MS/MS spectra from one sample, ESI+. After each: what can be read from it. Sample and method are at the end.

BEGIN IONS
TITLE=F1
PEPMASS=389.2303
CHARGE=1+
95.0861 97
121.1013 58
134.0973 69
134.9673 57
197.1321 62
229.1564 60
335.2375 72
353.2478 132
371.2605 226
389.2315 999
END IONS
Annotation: Small ions: 134.0973 C9H12N+, 121.1013 C9H13+, 95.0861 C7H11+. RT = 199 s

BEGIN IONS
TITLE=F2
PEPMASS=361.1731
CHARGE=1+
66.0501 37
84.0451 48 C4H6NO+
86.0969 57 C5H12N+
165.0908 73 C10H13O2+
204.0632 337 C9H11NNaO3+
273.1237 57 C15H17N2O3+ (C2H9NaO2 lost)
288.1224 47 C14H19NNaO4+ (C3H7NO lost)
361.1724 999 C17H26N2NaO5+ (precursor)
END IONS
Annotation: Tentative composition C17H26N2NaO5+. This scan alone may not settle the call. Estimated probability 0.73. RT = 200 s

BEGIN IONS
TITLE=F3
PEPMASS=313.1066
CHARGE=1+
221.0963 134 C16H13O+ (C2H4O4 lost)
225.0911 138 C15H13O2+ (C3H4O3 lost)
249.0912 276 C17H13O2+ (CH2O2 + H2O lost)
253.0859 224 C16H13O3+ (C2H4O2 lost)
267.1016 532 C17H15O3+ (CH2O2 lost)
277.0864 121 C18H13O3+ (2 H2O lost)
295.0967 999 C18H15O4+ (H2O lost)
295.1693 90
296.1000 108
313.1072 228 C18H17O5+ (precursor)
END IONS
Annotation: C18H17O5+; most likely C18H16O5 as [M+H]+. No structure assigned. Estimated probability 0.86. RT = 202 s

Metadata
Source: Rattus norvegicus
Acquired on: Q Exactive
Method: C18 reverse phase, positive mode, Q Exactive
Treatment: control diet
Strain: Sprague Dawley
Sleep: ad libitum
Material: feces
Extract: methanol-water methanol-water (1:1)
Latitude and longitude as deposited: 42.06 N, 87.67 W
Time: time point 3
Title: ONR Primary - Stool and Plasma
Tags: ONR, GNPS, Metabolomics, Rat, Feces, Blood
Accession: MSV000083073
